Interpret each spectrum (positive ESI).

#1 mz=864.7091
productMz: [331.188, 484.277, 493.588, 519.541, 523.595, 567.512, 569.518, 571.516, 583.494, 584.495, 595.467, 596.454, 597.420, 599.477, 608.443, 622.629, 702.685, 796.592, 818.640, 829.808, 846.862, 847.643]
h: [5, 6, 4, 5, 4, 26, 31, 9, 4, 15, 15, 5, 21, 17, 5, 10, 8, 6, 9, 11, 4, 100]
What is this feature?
Ion formula probably C55H94NO6+. Eluted at 18.8 min.

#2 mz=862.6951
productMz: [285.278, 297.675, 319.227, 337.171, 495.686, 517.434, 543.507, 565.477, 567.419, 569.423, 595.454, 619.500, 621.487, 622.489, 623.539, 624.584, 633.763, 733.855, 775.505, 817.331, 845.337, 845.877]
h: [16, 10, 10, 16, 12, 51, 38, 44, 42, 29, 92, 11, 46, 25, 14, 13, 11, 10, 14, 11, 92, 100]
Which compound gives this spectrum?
Ion formula probably C55H92NO6+. Some main peaks are unassigned, so the spectrum may be mixed. Eluted at 18.9 min.

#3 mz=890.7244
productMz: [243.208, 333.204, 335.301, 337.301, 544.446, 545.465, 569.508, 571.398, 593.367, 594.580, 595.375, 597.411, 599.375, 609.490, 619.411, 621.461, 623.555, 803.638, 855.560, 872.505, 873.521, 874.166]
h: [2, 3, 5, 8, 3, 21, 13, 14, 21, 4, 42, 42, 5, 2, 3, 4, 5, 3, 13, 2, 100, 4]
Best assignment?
Ion formula probably C57H96NO6+. Some main peaks are unassigned, so the spectrum may be mixed. Eluted at 19.1 min.

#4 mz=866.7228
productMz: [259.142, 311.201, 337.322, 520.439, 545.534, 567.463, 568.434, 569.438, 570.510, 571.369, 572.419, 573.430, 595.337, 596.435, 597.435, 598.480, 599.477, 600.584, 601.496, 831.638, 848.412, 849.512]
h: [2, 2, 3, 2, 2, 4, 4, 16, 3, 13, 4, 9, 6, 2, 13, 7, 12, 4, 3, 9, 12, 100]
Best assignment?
Ion formula probably C55H96NO6+. A better scan would help confirm this. Some main peaks are unassigned, so the spectrum may be mixed. Eluted at 19.2 min.

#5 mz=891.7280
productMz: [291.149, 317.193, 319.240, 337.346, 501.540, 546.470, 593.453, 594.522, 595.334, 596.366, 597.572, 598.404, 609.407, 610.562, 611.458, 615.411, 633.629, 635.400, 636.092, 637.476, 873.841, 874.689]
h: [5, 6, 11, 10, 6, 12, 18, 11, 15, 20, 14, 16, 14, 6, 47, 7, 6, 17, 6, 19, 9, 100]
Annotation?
Ion formula probably C57H96NO6+. The selected precursor is its M+1 isotope peak. Eluted at 19.3 min.

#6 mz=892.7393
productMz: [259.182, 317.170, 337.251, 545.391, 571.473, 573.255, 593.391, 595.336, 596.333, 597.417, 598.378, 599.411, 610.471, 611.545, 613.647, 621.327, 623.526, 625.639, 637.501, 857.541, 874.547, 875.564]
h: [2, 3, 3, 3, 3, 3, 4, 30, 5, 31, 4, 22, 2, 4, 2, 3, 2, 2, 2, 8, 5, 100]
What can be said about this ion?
Ion formula probably C57H98NO6+. Some main peaks are unassigned, so the spectrum may be mixed. Eluted at 19.3 min.

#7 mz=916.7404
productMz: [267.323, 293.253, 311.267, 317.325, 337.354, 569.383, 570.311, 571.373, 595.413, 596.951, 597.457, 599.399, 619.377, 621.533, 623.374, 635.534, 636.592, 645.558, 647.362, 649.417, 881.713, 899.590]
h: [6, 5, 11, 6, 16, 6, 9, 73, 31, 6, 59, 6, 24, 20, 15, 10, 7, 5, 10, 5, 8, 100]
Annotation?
Ion formula probably C59H98NO6+. A better scan would help confirm this. Some main peaks are unassigned, so the spectrum may be mixed. Eluted at 19.4 min.

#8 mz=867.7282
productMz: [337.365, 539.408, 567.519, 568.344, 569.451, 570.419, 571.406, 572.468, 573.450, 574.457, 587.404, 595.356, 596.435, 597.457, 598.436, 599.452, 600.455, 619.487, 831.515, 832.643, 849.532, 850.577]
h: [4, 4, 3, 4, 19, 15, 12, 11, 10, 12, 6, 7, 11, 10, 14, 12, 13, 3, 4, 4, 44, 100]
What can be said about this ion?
Ion formula probably C55H96NO6+. The selected precursor is its M+1 isotope peak. Eluted at 19.4 min.

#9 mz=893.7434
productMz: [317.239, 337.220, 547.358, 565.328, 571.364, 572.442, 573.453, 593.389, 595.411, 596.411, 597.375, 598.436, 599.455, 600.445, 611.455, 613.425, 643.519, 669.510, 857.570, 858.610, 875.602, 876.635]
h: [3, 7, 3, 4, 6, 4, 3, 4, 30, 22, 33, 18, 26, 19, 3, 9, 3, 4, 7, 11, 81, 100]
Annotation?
Ion formula probably C57H98NO6+. The selected precursor is its M+1 isotope peak. Eluted at 19.5 min.

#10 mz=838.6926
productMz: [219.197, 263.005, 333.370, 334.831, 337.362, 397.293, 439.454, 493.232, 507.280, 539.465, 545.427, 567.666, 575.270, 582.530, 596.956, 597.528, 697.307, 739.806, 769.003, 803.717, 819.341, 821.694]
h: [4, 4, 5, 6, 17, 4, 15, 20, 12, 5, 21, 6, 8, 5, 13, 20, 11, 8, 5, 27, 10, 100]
annotation: [null, null, null, null, null, null, "C29H59O2+", null, null, "C33H63O5+", null, null, null, "C39H68NO2+", null, "C40H69O3+", null, null, null, null, null, null]
Which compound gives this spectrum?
Ion formula probably C53H92NO6+. A better scan would help confirm this. Eluted at 19.5 min.

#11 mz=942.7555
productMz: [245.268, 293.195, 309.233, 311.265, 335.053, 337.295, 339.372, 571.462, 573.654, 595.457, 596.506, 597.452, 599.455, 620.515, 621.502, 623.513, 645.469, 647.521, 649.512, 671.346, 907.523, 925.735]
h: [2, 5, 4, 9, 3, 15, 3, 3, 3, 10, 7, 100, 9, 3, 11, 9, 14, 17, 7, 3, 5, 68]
annotation: [null, "C14H29O6+", null, null, null, null, null, null, null, null, "C39H66NO3+", "C38H61O5+", null, null, "C45H65O+", null, null, "C40H71O6+", null, null, null, "C61H97O6+"]
Annotation?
Ion formula probably C61H100NO6+. Eluted at 19.6 min.

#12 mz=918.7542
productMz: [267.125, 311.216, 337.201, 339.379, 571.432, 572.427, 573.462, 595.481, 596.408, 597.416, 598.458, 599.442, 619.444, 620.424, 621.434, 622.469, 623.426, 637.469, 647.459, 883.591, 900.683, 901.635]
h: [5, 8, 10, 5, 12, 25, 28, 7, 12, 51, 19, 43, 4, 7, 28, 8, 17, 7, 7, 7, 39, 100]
annotation: [null, null, "C19H29O5+", null, "C36H59O5+", "C35H58NO5+", "C40H61O2+", null, null, "C37H57O6+", null, null, null, null, null, null, "C39H59O6+", null, null, null, null, null]
What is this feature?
Ion formula probably C59H100NO6+. A better scan would help confirm this. Eluted at 19.7 min.

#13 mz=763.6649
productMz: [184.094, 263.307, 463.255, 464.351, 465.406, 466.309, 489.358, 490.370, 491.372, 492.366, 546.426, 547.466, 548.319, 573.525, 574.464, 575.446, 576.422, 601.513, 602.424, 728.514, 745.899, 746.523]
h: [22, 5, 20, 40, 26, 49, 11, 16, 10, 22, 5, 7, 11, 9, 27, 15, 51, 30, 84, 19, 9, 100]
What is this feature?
Ion formula probably C47H88NO6+. The selected precursor is its M+1 isotope peak. Eluted at 19.7 min.

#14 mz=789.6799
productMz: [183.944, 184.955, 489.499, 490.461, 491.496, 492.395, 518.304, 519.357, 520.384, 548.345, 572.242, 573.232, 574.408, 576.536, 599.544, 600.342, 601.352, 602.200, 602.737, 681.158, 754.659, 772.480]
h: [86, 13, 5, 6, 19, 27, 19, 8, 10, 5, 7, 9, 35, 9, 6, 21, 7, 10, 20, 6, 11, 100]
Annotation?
Ion formula probably C49H90NO6+. The selected precursor is its M+1 isotope peak. Eluted at 19.7 min.

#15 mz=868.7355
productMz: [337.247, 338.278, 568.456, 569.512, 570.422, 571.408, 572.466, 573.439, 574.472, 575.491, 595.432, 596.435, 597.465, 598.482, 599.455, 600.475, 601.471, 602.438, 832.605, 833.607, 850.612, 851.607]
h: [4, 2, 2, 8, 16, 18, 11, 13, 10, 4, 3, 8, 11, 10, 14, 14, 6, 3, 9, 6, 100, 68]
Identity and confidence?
Ion formula probably C55H98NO6+. A better scan would help confirm this. Some main peaks are unassigned, so the spectrum may be mixed. Eluted at 19.7 min.

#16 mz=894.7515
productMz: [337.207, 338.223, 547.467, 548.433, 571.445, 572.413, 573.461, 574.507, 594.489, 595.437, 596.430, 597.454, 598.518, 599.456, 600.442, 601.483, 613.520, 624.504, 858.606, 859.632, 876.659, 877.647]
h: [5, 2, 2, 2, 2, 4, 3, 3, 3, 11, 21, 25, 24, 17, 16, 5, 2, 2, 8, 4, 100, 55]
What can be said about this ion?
Ion formula probably C57H100NO6+. Some main peaks are unassigned, so the spectrum may be mixed. Eluted at 19.8 min.

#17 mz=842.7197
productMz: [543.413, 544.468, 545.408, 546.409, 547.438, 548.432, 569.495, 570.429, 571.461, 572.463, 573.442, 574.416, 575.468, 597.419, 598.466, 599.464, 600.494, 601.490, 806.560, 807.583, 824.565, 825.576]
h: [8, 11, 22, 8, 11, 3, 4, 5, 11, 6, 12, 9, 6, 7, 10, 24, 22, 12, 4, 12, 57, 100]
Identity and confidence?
Ion formula probably C53H96NO6+. A better scan would help confirm this. Some main peaks are unassigned, so the spectrum may be mixed. Eluted at 19.8 min.

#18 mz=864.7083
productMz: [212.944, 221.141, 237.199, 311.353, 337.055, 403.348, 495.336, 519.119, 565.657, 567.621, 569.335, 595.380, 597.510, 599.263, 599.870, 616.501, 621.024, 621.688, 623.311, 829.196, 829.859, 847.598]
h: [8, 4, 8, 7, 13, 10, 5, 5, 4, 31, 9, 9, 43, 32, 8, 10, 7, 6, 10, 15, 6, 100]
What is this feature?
Ion formula probably C55H94NO6+. A better scan would help confirm this. Some main peaks are unassigned, so the spectrum may be mixed. Eluted at 19.8 min.

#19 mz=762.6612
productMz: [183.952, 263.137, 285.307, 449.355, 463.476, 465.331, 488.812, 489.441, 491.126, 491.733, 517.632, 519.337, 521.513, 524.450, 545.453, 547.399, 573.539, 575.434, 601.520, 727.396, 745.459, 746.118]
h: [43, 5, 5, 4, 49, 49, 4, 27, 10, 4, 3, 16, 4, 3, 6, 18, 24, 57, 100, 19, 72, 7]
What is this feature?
Ion formula probably C47H88NO6+. Some main peaks are unassigned, so the spectrum may be mixed. Eluted at 19.8 min.

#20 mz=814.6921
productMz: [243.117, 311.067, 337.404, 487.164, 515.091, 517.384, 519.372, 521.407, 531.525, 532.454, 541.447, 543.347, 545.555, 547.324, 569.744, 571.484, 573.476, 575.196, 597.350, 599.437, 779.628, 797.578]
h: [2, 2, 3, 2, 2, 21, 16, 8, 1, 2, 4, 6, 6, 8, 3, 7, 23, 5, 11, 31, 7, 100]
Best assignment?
Ion formula probably C51H92NO6+. A better scan would help confirm this. Some main peaks are unassigned, so the spectrum may be mixed. Eluted at 19.9 min.

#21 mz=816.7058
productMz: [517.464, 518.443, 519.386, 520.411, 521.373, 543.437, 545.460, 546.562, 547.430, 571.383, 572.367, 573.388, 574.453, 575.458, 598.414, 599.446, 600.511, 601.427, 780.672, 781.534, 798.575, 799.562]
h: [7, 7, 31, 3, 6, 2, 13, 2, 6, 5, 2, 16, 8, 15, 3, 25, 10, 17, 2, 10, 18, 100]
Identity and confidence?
Ion formula probably C51H94NO6+. Some main peaks are unassigned, so the spectrum may be mixed. Eluted at 19.9 min.

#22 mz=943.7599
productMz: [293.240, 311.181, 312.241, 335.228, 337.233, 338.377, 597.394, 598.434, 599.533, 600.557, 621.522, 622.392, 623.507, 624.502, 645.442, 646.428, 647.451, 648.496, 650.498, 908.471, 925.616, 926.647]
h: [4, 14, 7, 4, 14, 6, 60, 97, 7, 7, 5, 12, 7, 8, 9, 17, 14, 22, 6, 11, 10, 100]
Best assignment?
Ion formula probably C61H100NO6+. The selected precursor is its M+1 isotope peak. Eluted at 19.9 min.

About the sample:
Species: Mus musculus
Acquired on: LTQ-FT Thermo Scientific
Method: TG positive mode LC-MS, LTQ ion trap
Material: hepatocyte lipid droplets
Treatment: fasted, normal chow diet
Genotype: wild type
Data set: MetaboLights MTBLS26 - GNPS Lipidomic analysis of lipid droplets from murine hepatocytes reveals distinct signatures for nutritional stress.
